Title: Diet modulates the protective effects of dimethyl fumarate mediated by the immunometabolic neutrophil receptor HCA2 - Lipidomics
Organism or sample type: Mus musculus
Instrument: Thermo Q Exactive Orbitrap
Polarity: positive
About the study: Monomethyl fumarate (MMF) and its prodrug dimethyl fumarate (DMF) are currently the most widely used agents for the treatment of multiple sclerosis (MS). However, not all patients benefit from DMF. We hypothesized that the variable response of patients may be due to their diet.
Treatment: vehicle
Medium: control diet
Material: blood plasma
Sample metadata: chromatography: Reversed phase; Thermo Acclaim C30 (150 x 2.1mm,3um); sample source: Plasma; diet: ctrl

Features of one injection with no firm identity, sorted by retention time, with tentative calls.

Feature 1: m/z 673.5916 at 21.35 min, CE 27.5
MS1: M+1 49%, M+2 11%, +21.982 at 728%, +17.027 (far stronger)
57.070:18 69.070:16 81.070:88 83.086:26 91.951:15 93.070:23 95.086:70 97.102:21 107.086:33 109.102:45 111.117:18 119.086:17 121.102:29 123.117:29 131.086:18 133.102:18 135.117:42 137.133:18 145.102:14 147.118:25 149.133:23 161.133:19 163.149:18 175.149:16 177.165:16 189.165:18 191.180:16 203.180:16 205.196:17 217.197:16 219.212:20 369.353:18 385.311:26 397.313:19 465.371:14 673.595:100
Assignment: Likely the lipid CE 20:4 (C47H76O2, [M+H]+). (p = 0.82).
Peak formulas, by exact mass: m/z 673.595 C47H77O2+ (precursor); m/z 465.371 C32H49O2+; m/z 397.313 C27H41O2+; m/z 385.311 C26H41O2+; m/z 369.353 C27H45+; m/z 219.212 C16H27+; m/z 217.197 C16H25+; m/z 205.196 C15H25+; m/z 203.180 C15H23+; m/z 191.180 C14H23+; m/z 189.165 C14H21+; m/z 177.165 C13H21+; m/z 175.149 C13H19+; m/z 163.149 C12H19+; m/z 161.133 C12H17+; m/z 149.133 C11H17+; m/z 147.118 C11H15+; m/z 145.102 C11H13+; m/z 137.133 C10H17+; m/z 135.117 C10H15+; m/z 133.102 C10H13+; m/z 131.086 C10H11+; m/z 123.117 C9H15+; m/z 121.102 C9H13+; m/z 119.086 C9H11+; m/z 111.117 C8H15+; m/z 109.102 C8H13+; m/z 107.086 C8H11+; m/z 97.102 C7H13+; m/z 95.086 C7H11+; m/z 93.070 C7H9+; m/z 83.086 C6H11+; m/z 81.070 C6H9+; m/z 69.070 C5H9+; m/z 57.070 C4H9+

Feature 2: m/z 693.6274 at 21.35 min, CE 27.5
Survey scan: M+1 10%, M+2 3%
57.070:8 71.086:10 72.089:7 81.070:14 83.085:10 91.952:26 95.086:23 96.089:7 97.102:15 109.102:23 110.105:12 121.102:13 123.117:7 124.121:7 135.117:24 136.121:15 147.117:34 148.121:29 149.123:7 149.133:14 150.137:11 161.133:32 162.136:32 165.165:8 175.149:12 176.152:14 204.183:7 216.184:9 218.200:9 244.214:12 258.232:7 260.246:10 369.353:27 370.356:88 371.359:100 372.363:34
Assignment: Small ions: 165.165 C12H21+, 161.133 C12H17+, 149.133 C11H17+, 147.117 C11H15+, 135.117 C10H15+, 123.117 C9H15+, 121.102 C9H13+, 109.102 C8H13+, 97.102 C7H13+, 95.086 C7H11+, 83.085 C6H11+, 81.070 C6H9+, 71.086 C5H11+, 57.070 C4H9+. No confident formula. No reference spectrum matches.

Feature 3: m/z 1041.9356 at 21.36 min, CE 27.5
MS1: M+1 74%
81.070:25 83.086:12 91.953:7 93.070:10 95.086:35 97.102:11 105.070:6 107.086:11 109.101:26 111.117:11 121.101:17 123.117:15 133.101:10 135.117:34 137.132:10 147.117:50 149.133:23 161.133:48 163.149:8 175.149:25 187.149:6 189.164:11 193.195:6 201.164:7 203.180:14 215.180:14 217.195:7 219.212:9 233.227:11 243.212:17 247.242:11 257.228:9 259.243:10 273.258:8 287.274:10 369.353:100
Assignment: Small ions: 163.149 C12H19+, 161.133 C12H17+, 149.133 C11H17+, 147.117 C11H15+, 135.117 C10H15+, 133.101 C10H13+, 123.117 C9H15+, 121.101 C9H13+, 111.117 C8H15+, 109.101 C8H13+, 107.086 C8H11+, 105.070 C8H9+, 97.102 C7H13+, 95.086 C7H11+, 93.070 C7H9+, 83.086 C6H11+, 81.070 C6H9+. No confident formula. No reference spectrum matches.

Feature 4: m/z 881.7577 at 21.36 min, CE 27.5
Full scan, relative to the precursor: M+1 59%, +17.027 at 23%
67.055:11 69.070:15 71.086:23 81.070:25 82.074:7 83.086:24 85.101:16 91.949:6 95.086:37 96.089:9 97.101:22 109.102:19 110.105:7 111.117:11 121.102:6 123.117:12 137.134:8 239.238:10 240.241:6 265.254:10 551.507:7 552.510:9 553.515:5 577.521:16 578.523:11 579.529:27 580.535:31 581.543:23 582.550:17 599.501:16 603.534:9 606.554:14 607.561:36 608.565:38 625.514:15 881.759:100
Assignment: Composition C55H102NaO6+; not identified further. Class: Glycerolipids. This ion alone may not settle the call. (p = 0.96).
Peak formulas, by exact mass: m/z 881.759 C55H102NaO6+ (precursor); m/z 625.514 C39H70NaO4+; m/z 607.561 C37H76NaO4+; m/z 265.254 C18H33O+; m/z 239.238 C16H31O+; m/z 137.134 C10H17+; m/z 123.117 C9H15+; m/z 121.102 C9H13+; m/z 111.117 C8H15+; m/z 109.102 C8H13+; m/z 97.101 C7H13+; m/z 95.086 C7H11+; m/z 85.101 C6H13+; m/z 83.086 C6H11+; m/z 81.070 C6H9+; m/z 71.086 C5H11+; m/z 69.070 C5H9+; m/z 67.055 C5H7+

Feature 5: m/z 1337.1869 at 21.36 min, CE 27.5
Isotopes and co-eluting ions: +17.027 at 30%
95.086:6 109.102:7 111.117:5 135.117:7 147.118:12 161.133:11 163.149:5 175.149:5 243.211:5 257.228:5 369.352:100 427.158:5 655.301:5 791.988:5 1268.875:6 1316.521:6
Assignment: Small ions: 163.149 C12H19+, 161.133 C12H17+, 147.118 C11H15+, 135.117 C10H15+, 111.117 C8H15+, 109.102 C8H13+, 95.086 C7H11+. No confident formula. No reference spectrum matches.

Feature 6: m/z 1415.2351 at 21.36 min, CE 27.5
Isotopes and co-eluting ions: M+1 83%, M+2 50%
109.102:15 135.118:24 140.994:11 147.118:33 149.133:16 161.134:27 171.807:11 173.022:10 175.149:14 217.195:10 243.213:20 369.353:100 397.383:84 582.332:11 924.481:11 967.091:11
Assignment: A weak lead: CE 22:5, C49H78O2, [2M+NH4]+. This ion alone may not settle the call. (p = 0.57).
Peak formulas, by exact mass: m/z 397.383 C29H49+; m/z 369.353 C27H45+; m/z 243.213 C18H27+; m/z 217.195 C16H25+; m/z 175.149 C13H19+; m/z 161.134 C12H17+; m/z 149.133 C11H17+; m/z 147.118 C11H15+; m/z 135.118 C10H15+; m/z 109.102 C8H13+

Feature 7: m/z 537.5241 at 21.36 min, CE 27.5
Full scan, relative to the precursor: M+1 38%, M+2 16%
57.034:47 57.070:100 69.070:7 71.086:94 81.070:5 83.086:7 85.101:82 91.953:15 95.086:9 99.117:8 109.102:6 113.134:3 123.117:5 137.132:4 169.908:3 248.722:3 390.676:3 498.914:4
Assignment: Tentative composition C35H69O3+. (p = 0.60).
Peak formulas, by exact mass: m/z 123.117 C9H15+; m/z 109.102 C8H13+; m/z 99.117 C7H15+; m/z 95.086 C7H11+; m/z 85.101 C6H13+; m/z 83.086 C6H11+; m/z 81.070 C6H9+; m/z 71.086 C5H11+; m/z 69.070 C5H9+; m/z 57.070 C4H9+; m/z 57.034 C3H5O+

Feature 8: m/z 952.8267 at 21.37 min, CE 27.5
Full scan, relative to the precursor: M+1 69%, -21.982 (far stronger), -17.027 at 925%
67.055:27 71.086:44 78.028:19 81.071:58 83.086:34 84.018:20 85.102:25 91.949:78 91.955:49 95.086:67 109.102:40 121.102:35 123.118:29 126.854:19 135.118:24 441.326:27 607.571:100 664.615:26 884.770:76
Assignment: Tentative composition C61H110NO6+. (p = 0.69).
Peak formulas, by exact mass: m/z 884.770 C56H102NO6+ (loss of C5H8); m/z 664.615 C46H80O2+•; m/z 441.326 C28H43NO3+•; m/z 135.118 C10H15+; m/z 123.118 C9H15+; m/z 121.102 C9H13+; m/z 109.102 C8H13+; m/z 95.086 C7H11+; m/z 85.102 C6H13+; m/z 83.086 C6H11+; m/z 81.071 C6H9+; m/z 71.086 C5H11+; m/z 67.055 C5H7+

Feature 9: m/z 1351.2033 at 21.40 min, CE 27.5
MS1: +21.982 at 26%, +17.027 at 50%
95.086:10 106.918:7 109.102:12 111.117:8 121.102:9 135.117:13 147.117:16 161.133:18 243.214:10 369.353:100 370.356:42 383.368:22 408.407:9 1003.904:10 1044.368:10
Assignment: Small ions: 161.133 C12H17+, 147.117 C11H15+, 135.117 C10H15+, 121.102 C9H13+, 111.117 C8H15+, 109.102 C8H13+, 95.086 C7H11+. No confident formula. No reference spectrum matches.

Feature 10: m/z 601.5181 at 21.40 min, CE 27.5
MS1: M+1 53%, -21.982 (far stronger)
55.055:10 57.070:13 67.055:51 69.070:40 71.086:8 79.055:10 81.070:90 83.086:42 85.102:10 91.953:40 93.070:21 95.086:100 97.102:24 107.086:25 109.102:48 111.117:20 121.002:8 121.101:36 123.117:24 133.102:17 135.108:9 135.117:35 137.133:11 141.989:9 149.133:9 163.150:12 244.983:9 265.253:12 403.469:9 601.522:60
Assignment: Likely formula C39H70O5 ([M+H-H2O]+, ion C39H69O4+). Class: Glycerolipids. (p = 0.89).
Peak formulas, by exact mass: m/z 601.522 C39H69O4+ (precursor); m/z 265.253 C18H33O+; m/z 163.150 C12H19+; m/z 149.133 C11H17+; m/z 137.133 C10H17+; m/z 135.117 C10H15+; m/z 133.102 C10H13+; m/z 123.117 C9H15+; m/z 121.101 C9H13+; m/z 111.117 C8H15+; m/z 109.102 C8H13+; m/z 107.086 C8H11+; m/z 97.102 C7H13+; m/z 95.086 C7H11+; m/z 93.070 C7H9+; m/z 85.102 C6H13+; m/z 83.086 C6H11+; m/z 81.070 C6H9+; m/z 79.055 C6H7+; m/z 71.086 C5H11+; m/z 69.070 C5H9+; m/z 67.055 C5H7+; m/z 57.070 C4H9+; m/z 55.055 C4H7+

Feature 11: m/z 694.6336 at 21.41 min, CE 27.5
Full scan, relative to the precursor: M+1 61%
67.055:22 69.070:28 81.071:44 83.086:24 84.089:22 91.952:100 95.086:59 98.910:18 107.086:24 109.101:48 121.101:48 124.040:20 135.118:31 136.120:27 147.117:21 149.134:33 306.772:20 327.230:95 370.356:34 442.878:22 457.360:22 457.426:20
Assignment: Tentative composition C43H84NO5+. (p = 0.51).
Peak formulas, by exact mass: m/z 457.426 C28H57O4+; m/z 149.134 C11H17+; m/z 147.117 C11H15+; m/z 135.118 C10H15+; m/z 121.101 C9H13+; m/z 109.101 C8H13+; m/z 107.086 C8H11+; m/z 95.086 C7H11+; m/z 83.086 C6H11+; m/z 81.071 C6H9+; m/z 69.070 C5H9+; m/z 67.055 C5H7+

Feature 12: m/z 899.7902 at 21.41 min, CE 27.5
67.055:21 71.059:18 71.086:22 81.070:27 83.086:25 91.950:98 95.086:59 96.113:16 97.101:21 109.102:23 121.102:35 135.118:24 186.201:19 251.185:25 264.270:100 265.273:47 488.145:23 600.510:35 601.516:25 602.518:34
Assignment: Tentative composition C57H104NO6+. What was isolated is the M+1 isotope of that ion. (p = 0.75) The spectrum may be mixed.

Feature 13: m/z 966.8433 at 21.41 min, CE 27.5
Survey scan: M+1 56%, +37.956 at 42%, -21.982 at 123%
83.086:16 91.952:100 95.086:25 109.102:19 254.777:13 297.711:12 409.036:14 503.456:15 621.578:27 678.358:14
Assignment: Tentative composition C62H112NO6+. A better scan would help confirm this. Some main peaks are unassigned, so the spectrum may be mixed.

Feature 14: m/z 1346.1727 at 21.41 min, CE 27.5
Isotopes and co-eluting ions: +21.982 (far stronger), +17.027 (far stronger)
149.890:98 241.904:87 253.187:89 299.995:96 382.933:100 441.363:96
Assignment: Tentative composition C94H153O4+. This ion alone may not settle the call. Some main peaks are unassigned, so the spectrum may be mixed.

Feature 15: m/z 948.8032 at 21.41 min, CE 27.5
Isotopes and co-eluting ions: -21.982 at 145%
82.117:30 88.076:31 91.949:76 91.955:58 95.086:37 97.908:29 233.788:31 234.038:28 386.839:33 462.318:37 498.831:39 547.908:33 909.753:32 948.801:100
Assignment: Composition C59H107NNaO6+; not identified further. This ion alone may not settle the call. Some main peaks are unassigned, so the spectrum may be mixed.

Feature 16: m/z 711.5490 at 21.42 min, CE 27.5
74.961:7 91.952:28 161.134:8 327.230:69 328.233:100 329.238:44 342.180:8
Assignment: Composition C47H76KO2+; not identified further. This ion alone may not settle the call. The spectrum may be mixed.
